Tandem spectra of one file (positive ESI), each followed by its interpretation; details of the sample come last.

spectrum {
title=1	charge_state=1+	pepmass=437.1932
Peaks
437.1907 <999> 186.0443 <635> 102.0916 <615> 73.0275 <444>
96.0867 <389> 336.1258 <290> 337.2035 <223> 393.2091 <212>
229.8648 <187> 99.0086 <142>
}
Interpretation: Best ion formula, uncertain: C24H30NaO6+. A better scan would help confirm this. Retention time: 548 s.

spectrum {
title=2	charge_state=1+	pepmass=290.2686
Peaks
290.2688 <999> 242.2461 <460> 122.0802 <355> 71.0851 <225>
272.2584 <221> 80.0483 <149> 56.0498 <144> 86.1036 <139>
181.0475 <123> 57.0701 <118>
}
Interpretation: Likely formula C16H35NO3 ([M+H]+, ion C16H36NO3+). Retention time: 546 s.

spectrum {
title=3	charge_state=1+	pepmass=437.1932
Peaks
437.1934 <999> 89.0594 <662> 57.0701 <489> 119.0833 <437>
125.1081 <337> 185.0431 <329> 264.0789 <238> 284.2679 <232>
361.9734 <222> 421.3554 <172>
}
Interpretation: Best ion formula, uncertain: C24H30NaO6+. A better scan would help confirm this. Retention time: 541 s.

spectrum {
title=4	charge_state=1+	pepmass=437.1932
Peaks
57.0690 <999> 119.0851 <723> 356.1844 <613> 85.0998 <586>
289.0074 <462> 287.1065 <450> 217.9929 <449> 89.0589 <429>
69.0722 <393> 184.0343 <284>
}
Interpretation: Best ion formula, uncertain: C24H30NaO6+. A better scan would help confirm this. Retention time: 555 s.

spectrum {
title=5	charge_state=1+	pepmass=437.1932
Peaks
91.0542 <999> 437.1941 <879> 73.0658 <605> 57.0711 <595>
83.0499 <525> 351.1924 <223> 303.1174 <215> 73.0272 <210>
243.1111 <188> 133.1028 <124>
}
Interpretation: Best ion formula, uncertain: C24H30NaO6+. A better scan would help confirm this. Retention time: 543 s.

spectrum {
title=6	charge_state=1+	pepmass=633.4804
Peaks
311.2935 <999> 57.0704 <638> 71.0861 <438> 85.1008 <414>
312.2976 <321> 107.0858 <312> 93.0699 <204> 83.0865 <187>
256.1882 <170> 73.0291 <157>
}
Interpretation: By mass alone: 107.0858 C8H11+, 93.0699 C7H9+, 85.1008 C6H13+, 73.0291 C3H5O2+, 71.0861 C5H11+, 57.0704 C4H9+. No confident formula. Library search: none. Retention time: 538 s.

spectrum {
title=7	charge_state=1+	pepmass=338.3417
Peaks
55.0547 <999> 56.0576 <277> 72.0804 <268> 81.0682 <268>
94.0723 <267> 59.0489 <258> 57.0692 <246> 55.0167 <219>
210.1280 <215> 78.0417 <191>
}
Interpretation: Likely formula C22H43NO ([M+H]+, ion C22H44NO+). Confidence 0.81. Retention time: 535 s.
Peak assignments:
- m/z 55.0547 C4H7+
- m/z 57.0692 C4H9+
- m/z 59.0489 C3H7O+
- m/z 72.0804 C4H10N+

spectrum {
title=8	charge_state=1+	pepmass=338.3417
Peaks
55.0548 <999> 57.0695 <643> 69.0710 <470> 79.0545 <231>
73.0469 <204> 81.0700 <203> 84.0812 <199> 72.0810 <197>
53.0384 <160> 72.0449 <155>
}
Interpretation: Likely formula C22H43NO ([M+H]+, ion C22H44NO+). Confidence 0.75. Retention time: 532 s.
Peak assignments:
- m/z 53.0384 C4H5+
- m/z 55.0548 C4H7+
- m/z 57.0695 C4H9+
- m/z 72.0449 C3H6NO+
- m/z 72.0810 C4H10N+
- m/z 79.0545 C6H7+
- m/z 81.0700 C6H9+
- m/z 84.0812 C5H10N+

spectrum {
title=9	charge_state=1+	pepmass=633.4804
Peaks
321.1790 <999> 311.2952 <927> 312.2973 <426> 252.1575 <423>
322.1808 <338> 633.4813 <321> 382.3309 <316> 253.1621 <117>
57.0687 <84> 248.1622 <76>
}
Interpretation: Best ion formula, uncertain: C35H66N2NaO6+. Confidence 0.55. Retention time: 541 s.
Peak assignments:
- m/z 248.1622 C13H23NNaO2+
- m/z 252.1575 C12H23NNaO3+
- m/z 311.2952 C20H39O2+
- m/z 633.4813 C35H66N2NaO6+ (precursor)

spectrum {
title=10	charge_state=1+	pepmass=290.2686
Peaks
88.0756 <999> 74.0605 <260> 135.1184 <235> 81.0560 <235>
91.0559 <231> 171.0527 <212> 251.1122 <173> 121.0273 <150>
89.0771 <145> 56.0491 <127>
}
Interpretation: Ion formula C16H36NO3+; adduct and structure open. Confidence 0.91. Retention time: 530 s.
Peak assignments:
- m/z 56.0491 C3H6N+
- m/z 74.0605 C3H8NO+
- m/z 88.0756 C4H10NO+
Candidates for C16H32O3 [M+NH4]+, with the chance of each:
- 16-hydroxypalmitic acid, O=C(O)CCCCCCCCCCCCCCCO 0.30
- not listed 0.70

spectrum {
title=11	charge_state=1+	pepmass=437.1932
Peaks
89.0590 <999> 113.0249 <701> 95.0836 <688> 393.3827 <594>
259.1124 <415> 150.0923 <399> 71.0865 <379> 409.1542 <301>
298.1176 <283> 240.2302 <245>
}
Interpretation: By mass alone: 89.0590 C4H9O2+. Possible markers: 89.0590 (polyethylene glycol unit). No confident formula. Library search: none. Retention time: 544 s.

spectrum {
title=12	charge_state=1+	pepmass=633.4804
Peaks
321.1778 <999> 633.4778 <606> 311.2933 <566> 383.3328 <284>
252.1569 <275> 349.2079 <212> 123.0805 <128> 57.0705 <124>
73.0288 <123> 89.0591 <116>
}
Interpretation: Best ion formula, uncertain: C35H66N2NaO6+. Confidence 0.55. Retention time: 543 s.
Peak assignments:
- m/z 57.0705 C4H9+
- m/z 73.0288 C3H5O2+
- m/z 123.0805 C8H11O+
- m/z 252.1569 C12H23NNaO3+
- m/z 311.2933 C20H39O2+
- m/z 321.1778 C15H26N2NaO4+
- m/z 349.2079 C17H30N2NaO4+
- m/z 633.4778 C35H66N2NaO6+ (precursor)

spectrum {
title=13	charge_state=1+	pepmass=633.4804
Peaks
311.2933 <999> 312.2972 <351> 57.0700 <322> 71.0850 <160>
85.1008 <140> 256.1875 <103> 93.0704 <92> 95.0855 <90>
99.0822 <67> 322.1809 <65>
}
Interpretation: By mass alone: 95.0855 C7H11+, 93.0704 C7H9+, 85.1008 C6H13+, 71.0850 C5H11+, 57.0700 C4H9+. No confident formula. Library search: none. Retention time: 540 s.

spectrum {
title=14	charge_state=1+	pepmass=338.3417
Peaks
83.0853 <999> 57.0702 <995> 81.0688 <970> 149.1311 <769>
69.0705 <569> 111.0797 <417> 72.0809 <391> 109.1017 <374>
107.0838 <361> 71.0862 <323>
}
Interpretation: Likely formula C22H43NO ([M+H]+, ion C22H44NO+). A better scan would help confirm this. Confidence 0.92. Retention time: 536 s.
Peak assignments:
- m/z 57.0702 C4H9+
- m/z 69.0705 C5H9+
- m/z 71.0862 C5H11+
- m/z 72.0809 C4H10N+
- m/z 81.0688 C6H9+
- m/z 83.0853 C6H11+
- m/z 109.1017 C8H13+
- m/z 111.0797 C7H11O+
Candidates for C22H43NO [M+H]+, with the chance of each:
- N-cyclohexylhexadecanamide, CCCCCCCCCCCCCCCC(=O)NC1CCCCC1 0.45
- not listed 0.55

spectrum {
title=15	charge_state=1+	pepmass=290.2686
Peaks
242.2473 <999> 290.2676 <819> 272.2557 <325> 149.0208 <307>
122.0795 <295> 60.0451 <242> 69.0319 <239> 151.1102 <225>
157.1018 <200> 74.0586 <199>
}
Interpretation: Likely formula C16H35NO3 ([M+H]+, ion C16H36NO3+). Retention time: 545 s.

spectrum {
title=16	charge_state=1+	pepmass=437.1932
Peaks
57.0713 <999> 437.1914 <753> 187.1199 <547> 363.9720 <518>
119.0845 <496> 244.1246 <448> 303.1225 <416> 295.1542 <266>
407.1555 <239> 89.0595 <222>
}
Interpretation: Best ion formula, uncertain: C24H30NaO6+. A better scan would help confirm this. Retention time: 531 s.

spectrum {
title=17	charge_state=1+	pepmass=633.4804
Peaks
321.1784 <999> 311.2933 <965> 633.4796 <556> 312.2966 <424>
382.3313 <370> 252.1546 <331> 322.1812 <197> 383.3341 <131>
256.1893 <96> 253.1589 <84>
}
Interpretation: Best ion formula, uncertain: C35H66N2NaO6+. Confidence 0.55. Retention time: 540 s.
Peak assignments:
- m/z 311.2933 C20H39O2+
- m/z 321.1784 C15H26N2NaO4+
- m/z 382.3313 C23H44NO3+
- m/z 633.4796 C35H66N2NaO6+ (precursor)

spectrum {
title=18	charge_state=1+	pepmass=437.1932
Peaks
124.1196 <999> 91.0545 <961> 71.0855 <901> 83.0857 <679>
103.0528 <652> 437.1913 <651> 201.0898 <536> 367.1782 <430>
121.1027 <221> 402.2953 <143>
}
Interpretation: Best ion formula, uncertain: C24H30NaO6+. A better scan would help confirm this. Confidence 0.70. Retention time: 534 s.
Peak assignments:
- m/z 71.0855 C5H11+
- m/z 83.0857 C6H11+
- m/z 91.0545 C7H7+
- m/z 201.0898 C13H13O2+
- m/z 437.1913 C24H30NaO6+ (precursor)

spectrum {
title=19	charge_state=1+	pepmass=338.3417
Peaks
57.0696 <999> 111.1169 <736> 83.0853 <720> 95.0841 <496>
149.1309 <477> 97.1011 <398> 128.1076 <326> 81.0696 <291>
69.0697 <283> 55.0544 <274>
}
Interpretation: Likely formula C22H43NO ([M+H]+, ion C22H44NO+). A better scan would help confirm this. Confidence 0.92. Retention time: 533 s.
Peak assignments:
- m/z 55.0544 C4H7+
- m/z 57.0696 C4H9+
- m/z 69.0697 C5H9+
- m/z 81.0696 C6H9+
- m/z 83.0853 C6H11+
- m/z 97.1011 C7H13+
- m/z 111.1169 C8H15+
- m/z 128.1076 C7H14NO+
Candidates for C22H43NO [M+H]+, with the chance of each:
- N-cyclohexylhexadecanamide, CCCCCCCCCCCCCCCC(=O)NC1CCCCC1 0.45
- not listed 0.55

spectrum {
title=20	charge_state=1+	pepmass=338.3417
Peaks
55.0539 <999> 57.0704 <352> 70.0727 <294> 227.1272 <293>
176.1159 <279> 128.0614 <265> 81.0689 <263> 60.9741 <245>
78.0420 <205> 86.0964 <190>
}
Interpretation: Best ion formula, uncertain: C22H44NO+. Confidence 0.85. Retention time: 536 s.
Peak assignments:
- m/z 55.0539 C4H7+
- m/z 57.0704 C4H9+
- m/z 81.0689 C6H9+
- m/z 86.0964 C5H12N+

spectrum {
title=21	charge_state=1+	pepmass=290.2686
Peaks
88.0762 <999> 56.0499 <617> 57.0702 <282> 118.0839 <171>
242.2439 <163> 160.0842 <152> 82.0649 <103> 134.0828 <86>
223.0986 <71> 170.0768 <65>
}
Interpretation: Ion formula C16H36NO3+; adduct and structure open. A better scan would help confirm this. Confidence 0.95. Retention time: 551 s.
Peak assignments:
- m/z 56.0499 C3H6N+
- m/z 57.0702 C4H9+
- m/z 82.0649 C5H8N+
- m/z 88.0762 C4H10NO+
Candidates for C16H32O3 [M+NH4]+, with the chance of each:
- hydroxyhexadecanoate, CCCCCCCCCCCCCCC(O)C(=O)O 0.08
- 16-hydroxypalmitic acid, O=C(O)CCCCCCCCCCCCCCCO 0.03
- not listed 0.89

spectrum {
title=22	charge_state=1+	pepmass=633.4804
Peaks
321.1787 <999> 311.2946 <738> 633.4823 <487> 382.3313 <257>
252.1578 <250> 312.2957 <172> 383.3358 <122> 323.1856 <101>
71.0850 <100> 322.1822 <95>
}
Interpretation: Best ion formula, uncertain: C35H66N2NaO6+. Confidence 0.55. Retention time: 539 s.
Peak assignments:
- m/z 71.0850 C5H11+
- m/z 311.2946 C20H39O2+
- m/z 321.1787 C15H26N2NaO4+
- m/z 382.3313 C23H44NO3+
- m/z 633.4823 C35H66N2NaO6+ (precursor)

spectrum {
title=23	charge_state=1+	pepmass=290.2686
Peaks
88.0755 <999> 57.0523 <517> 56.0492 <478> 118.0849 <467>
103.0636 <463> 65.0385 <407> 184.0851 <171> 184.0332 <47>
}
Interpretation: Best ion formula, uncertain: C16H36NO3+. Confidence 0.82. Retention time: 545 s.
Peak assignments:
- m/z 56.0492 C3H6N+
- m/z 65.0385 C5H5+
- m/z 88.0755 C4H10NO+
Candidates, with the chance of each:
- 16-hydroxypalmitic acid, O=C(O)CCCCCCCCCCCCCCCO as [M+NH4]+ 0.29
- 1-[bis(2-hydroxyethyl)amino]dodecan-2-ol, CCCCCCCCCCC(O)CN(CCO)CCO as [M+H]+ 0.06
- N,N-bis(2-hydroxyethyl)dodecan-1-amine oxide, CCCCCCCCCCCC[N+]([O-])(CCO)CCO as [M+H]+ 0.05
- not listed 0.60

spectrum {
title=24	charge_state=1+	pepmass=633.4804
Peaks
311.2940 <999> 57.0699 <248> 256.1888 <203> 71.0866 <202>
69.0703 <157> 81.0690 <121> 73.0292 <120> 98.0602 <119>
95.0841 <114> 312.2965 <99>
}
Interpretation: By mass alone: 98.0602 C5H8NO+, 81.0690 C6H9+, 73.0292 C3H5O2+, 69.0703 C5H9+, 57.0699 C4H9+. No confident formula. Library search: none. Retention time: 541 s.

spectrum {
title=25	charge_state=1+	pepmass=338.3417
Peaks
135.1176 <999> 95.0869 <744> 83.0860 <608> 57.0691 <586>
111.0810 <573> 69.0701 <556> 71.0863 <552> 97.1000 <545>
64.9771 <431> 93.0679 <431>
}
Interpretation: A weak lead: FA 22:1 amide, C22H43NO, [M+H]+. Retention time: 536 s.

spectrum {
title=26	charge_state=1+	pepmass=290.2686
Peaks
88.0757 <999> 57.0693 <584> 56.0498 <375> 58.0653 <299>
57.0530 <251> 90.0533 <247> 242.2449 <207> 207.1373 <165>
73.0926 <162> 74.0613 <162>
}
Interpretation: Likely formula C16H35NO3 ([M+H]+, ion C16H36NO3+). A better scan would help confirm this. Confidence 0.84. Retention time: 537 s.
Peak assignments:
- m/z 56.0498 C3H6N+
- m/z 57.0693 C4H9+
- m/z 58.0653 C3H8N+
- m/z 88.0757 C4H10NO+
Candidates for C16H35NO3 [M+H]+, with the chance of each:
- N,N-bis(2-hydroxyethyl)dodecan-1-amine oxide, CCCCCCCCCCCC[N+]([O-])(CCO)CCO 0.44
- not listed 0.56

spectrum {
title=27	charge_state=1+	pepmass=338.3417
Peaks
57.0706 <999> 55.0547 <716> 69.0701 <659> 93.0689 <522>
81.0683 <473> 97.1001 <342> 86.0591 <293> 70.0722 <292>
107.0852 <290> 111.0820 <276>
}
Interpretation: Likely formula C22H43NO ([M+H]+, ion C22H44NO+). Confidence 0.80. Retention time: 536 s.
Peak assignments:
- m/z 55.0547 C4H7+
- m/z 57.0706 C4H9+
- m/z 69.0701 C5H9+
- m/z 86.0591 C4H8NO+
- m/z 93.0689 C7H9+
- m/z 107.0852 C8H11+

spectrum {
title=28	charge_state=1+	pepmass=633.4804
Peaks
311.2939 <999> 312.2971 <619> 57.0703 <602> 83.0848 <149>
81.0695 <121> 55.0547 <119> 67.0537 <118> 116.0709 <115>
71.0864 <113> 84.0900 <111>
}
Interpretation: By mass alone: 116.0709 C5H10NO2+, 83.0848 C6H11+, 81.0695 C6H9+, 71.0864 C5H11+, 67.0537 C5H7+, 57.0703 C4H9+, 55.0547 C4H7+. No confident formula. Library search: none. Retention time: 539 s.

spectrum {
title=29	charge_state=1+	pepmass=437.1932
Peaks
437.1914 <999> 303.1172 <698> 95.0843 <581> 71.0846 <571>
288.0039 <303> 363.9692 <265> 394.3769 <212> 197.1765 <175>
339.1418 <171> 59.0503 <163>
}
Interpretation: Best ion formula, uncertain: C24H30NaO6+. A better scan would help confirm this. Retention time: 547 s.

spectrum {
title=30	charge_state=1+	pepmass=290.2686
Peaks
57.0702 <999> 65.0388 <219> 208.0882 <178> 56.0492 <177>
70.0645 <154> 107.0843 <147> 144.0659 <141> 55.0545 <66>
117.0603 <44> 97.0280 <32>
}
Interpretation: Best ion formula, uncertain: C16H36NO3+. Confidence 0.65. Retention time: 551 s.
Peak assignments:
- m/z 55.0545 C4H7+
- m/z 56.0492 C3H6N+
- m/z 57.0702 C4H9+
- m/z 65.0388 C5H5+
- m/z 70.0645 C4H8N+
Candidates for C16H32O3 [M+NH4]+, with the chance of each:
- hydroxyhexadecanoate, CCCCCCCCCCCCCCC(O)C(=O)O 0.05
- Hexadecanoic acid, 8-hydroxy-, (S)-, CCCCCCCCC(O)CCCCCCC(=O)O 0.05
- 9-hydroxyhexadecanoic acid, CCCCCCCC(O)CCCCCCCC(=O)O 0.04
- octyl 8-hydroxyoctanoate, CCCCCCCCOC(=O)CCCCCCCO (in silico) 0.03
- not listed 0.83

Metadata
Species: Tunicata
Acquired on: 6545 Q-TOF LC/MS
Preparation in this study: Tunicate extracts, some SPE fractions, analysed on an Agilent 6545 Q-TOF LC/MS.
Material: tunicate
Method: Agilent 6545 Q-TOF LC/MS
Study: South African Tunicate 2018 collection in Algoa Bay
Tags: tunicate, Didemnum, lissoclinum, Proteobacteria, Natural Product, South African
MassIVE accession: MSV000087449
